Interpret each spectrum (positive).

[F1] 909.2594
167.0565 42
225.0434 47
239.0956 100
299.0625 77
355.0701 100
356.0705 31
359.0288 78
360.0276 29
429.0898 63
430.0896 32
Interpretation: Reads as siloxane background ion. tR 633 s.

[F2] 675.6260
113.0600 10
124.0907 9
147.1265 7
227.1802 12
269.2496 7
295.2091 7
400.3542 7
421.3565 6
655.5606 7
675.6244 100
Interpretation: Best ion formula, uncertain: C42H84NaO4+. This ion alone may not settle the call. tR 607 s.

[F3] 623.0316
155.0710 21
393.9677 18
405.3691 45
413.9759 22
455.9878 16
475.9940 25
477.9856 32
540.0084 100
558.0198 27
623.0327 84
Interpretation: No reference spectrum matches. Formula: undetermined. Low-mass fragments fit 155.0710 C8H11O3+. tR 590 s.

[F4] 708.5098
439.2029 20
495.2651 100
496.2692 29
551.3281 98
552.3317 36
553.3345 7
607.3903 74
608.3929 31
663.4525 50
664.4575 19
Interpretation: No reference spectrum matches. Formula candidates: C46H66N3O3+ (score 0.08, explains 75%). Mass differences fit C2H7N to 663.4525. tR 614 s.

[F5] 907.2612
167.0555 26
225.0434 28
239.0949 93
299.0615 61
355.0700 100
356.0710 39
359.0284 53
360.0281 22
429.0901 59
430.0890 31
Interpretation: Reads as siloxane background ion. tR 610 s.

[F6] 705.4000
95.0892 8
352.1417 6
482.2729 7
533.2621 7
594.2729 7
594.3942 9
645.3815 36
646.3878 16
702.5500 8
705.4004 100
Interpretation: Best ion formula, uncertain: C43H53N4O5+. tR 564 s.
Peak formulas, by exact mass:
705.4004: C43H53N4O5+ precursor
645.3815: C41H49N4O3+ (loss of C2H4O2)
594.3942: C40H52NO3+
482.2729: C35H34N2+•
352.1417: C20H20N2O4+•

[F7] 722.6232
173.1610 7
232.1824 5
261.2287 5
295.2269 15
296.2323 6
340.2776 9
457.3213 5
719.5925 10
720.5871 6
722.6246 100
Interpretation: Best ion formula, uncertain: C42H85NNaO6+. This ion alone may not settle the call. tR 693 s.

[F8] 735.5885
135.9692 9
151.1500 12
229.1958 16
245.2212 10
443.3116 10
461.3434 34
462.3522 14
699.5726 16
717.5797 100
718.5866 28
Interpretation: Best ion formula, uncertain: C46H80NaO5+. A better scan would help confirm this. tR 682 s.
Peak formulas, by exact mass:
718.5866: C46H79NaO4+•
717.5797: C46H78NaO4+ (loss of H2O)
443.3116: C26H44NaO4+
229.1958: C17H25+

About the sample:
Organism: Atta texana
Acquired on: maXis
Method: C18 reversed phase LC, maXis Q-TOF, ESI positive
Setting: fungus garden layer D
Material: fungus garden
Extract: dichloromethane-methanol (2:1)
Title: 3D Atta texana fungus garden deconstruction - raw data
Keywords: Atta texana, Fungus-growing Atta texana
Repository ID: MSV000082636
